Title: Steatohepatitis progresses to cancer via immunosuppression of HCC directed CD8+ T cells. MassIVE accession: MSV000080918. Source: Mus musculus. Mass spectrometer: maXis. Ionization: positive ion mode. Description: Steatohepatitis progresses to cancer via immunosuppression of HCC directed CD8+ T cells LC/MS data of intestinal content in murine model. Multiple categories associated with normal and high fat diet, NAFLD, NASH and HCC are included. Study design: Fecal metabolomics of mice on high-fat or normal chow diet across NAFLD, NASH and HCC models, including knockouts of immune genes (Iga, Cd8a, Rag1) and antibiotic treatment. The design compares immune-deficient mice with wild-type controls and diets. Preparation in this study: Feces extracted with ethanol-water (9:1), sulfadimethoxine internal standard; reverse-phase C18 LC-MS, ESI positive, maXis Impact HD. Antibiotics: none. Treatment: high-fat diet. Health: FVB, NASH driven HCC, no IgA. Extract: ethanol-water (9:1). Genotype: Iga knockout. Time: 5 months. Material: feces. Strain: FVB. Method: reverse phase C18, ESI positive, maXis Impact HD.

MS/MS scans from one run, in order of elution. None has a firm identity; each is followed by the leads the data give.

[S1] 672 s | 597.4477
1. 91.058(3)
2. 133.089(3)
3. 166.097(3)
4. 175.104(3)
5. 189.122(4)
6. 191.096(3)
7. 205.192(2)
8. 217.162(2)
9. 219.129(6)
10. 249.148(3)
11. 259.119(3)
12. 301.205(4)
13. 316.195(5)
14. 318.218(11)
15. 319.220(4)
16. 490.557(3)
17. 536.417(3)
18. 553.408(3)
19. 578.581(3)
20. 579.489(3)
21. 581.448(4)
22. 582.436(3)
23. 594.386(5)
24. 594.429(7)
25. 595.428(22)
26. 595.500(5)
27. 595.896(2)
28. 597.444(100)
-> Tentative composition C38H61O5+. This scan alone may not settle the call.

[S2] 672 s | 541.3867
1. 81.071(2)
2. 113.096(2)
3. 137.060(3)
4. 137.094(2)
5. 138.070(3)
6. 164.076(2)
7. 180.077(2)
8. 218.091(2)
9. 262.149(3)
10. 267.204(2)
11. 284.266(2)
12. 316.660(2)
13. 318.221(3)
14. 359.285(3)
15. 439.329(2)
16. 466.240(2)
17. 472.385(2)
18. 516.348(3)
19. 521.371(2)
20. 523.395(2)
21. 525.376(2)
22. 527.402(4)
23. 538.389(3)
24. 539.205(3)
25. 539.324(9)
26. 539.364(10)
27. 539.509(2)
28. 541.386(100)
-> Tentative composition C34H53O5+. This scan alone may not settle the call.

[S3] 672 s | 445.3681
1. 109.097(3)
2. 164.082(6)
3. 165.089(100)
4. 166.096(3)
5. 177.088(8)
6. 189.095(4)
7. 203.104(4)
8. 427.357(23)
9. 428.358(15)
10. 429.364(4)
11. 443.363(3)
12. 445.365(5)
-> The ion is C29H49O3+. This scan alone may not settle the call.
Fragment ions: m/z 445.365 C29H49O3+ precursor; m/z 427.357 C29H47O2+ (H2O lost); m/z 177.088 C11H13O2+; m/z 165.089 C10H13O2+

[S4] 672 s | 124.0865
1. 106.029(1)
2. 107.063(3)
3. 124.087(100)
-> Tentative composition C6H10N3+. This scan alone may not settle the call.

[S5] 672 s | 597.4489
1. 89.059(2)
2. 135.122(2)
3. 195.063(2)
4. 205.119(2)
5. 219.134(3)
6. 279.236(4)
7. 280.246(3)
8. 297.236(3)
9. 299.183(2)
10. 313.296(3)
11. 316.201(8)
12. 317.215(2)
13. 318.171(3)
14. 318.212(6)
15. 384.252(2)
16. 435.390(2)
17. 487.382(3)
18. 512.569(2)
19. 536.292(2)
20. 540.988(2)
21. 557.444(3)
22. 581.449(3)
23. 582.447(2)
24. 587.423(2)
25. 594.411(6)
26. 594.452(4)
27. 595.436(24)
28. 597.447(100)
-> Tentative composition C38H61O5+. This scan alone may not settle the call.

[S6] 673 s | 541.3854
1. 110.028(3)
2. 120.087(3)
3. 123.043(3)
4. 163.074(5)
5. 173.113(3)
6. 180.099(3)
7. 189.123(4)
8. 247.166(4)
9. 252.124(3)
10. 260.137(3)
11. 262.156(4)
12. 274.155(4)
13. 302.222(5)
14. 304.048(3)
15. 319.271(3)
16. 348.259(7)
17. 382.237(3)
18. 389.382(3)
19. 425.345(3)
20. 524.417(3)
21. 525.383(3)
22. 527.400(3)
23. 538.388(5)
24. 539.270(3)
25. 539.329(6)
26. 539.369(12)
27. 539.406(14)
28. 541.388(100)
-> Tentative composition C34H53O5+. This scan alone may not settle the call.

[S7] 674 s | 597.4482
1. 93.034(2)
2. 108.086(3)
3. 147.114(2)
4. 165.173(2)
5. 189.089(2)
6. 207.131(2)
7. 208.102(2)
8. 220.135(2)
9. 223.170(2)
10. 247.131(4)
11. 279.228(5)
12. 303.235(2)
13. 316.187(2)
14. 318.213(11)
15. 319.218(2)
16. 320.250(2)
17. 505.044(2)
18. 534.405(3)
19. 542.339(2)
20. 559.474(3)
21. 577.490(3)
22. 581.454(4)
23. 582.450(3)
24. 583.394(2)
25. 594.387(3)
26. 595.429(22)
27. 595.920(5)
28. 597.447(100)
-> Tentative composition C38H61O5+. This scan alone may not settle the call.

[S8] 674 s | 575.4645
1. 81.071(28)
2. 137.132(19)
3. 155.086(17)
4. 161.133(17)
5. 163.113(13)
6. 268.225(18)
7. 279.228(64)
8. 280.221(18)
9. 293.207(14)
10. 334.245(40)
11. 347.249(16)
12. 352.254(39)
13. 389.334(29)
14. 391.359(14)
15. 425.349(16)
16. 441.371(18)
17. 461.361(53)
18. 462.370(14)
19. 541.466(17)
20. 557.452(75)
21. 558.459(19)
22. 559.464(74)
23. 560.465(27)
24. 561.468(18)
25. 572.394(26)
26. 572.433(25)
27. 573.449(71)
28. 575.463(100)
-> Tentative composition C36H63O5+. This scan alone may not settle the call.

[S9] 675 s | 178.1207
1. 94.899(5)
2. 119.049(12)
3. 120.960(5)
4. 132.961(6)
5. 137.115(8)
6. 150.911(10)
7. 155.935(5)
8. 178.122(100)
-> The ion is C11H16NO+. This scan alone may not settle the call.

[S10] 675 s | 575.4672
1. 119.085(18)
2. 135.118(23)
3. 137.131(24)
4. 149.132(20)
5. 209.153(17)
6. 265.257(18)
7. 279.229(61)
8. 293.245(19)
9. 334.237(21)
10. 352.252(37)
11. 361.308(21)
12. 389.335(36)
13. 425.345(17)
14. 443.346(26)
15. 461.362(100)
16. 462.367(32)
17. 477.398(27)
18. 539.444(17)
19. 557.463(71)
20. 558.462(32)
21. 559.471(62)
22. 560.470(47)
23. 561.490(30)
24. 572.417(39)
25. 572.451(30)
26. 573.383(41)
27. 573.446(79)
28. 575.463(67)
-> Tentative composition C36H63O5+. This scan alone may not settle the call.

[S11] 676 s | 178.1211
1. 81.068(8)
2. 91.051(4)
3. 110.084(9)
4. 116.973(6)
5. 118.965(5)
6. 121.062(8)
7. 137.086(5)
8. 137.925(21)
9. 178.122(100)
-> Tentative composition C11H16NO+. This scan alone may not settle the call.

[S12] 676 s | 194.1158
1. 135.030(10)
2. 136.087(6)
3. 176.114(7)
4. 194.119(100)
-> Tentative composition C11H16NO2+. This scan alone may not settle the call.

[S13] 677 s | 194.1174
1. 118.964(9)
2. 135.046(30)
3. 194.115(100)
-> The ion is C11H16NO2+. This scan alone may not settle the call.

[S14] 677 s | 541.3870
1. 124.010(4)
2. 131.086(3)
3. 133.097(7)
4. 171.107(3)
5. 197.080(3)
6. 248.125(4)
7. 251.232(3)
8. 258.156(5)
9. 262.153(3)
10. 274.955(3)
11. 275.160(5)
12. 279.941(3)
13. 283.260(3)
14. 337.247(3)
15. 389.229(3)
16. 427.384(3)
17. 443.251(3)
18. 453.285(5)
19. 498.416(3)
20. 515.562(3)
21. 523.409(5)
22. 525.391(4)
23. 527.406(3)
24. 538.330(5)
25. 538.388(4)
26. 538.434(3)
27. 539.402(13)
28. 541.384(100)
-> Tentative composition C34H53O5+. This scan alone may not settle the call.

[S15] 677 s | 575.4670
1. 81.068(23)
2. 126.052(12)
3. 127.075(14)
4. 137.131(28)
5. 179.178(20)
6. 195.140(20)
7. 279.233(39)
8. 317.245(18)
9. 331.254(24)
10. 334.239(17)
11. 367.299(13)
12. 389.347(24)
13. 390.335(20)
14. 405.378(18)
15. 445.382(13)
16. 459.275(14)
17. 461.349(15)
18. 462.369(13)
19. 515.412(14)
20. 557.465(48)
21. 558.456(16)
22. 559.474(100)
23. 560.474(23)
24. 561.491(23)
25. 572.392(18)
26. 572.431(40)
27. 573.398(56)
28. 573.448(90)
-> Tentative composition C36H63O5+. This scan alone may not settle the call.

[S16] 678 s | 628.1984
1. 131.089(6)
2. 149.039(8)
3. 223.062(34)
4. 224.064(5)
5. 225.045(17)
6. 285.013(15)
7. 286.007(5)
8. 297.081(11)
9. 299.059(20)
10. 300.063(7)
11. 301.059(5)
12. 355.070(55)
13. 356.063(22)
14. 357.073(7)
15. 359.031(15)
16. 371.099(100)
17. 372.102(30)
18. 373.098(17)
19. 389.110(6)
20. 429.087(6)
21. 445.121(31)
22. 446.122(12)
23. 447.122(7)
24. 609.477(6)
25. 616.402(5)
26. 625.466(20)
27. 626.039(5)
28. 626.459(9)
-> Reads as siloxane background ion. This scan alone may not settle the call.

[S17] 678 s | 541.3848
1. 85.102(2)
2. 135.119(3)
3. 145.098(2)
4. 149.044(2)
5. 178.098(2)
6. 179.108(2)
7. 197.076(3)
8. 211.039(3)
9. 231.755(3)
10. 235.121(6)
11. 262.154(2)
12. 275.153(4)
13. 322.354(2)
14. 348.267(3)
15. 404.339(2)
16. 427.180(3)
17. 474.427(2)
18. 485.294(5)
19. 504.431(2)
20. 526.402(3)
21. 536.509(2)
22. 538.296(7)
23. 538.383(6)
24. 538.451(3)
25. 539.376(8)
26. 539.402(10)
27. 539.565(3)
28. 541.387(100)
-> Tentative composition C34H53O5+. This scan alone may not settle the call.

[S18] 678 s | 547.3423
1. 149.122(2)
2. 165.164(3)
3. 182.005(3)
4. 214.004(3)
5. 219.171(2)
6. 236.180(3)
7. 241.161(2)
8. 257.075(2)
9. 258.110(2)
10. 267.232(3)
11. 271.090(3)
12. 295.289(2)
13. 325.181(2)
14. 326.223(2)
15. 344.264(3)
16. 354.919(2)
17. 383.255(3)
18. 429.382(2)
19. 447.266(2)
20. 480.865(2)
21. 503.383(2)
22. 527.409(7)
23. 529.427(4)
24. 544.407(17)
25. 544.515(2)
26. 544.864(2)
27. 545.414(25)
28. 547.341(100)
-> Precursor loses C8H13NO5 to 344.264. Fragments with one fitting formula: 165.164 C12H21+. Formula: undetermined. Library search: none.

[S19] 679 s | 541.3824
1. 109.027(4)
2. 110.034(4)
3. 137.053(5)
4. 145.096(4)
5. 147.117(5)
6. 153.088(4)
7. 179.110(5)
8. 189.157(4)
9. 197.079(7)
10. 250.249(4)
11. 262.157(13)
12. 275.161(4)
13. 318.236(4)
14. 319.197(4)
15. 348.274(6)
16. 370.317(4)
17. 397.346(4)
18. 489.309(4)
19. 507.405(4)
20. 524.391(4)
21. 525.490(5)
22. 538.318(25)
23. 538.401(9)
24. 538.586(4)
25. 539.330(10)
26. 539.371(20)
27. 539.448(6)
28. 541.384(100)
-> Tentative composition C34H53O5+. This scan alone may not settle the call.
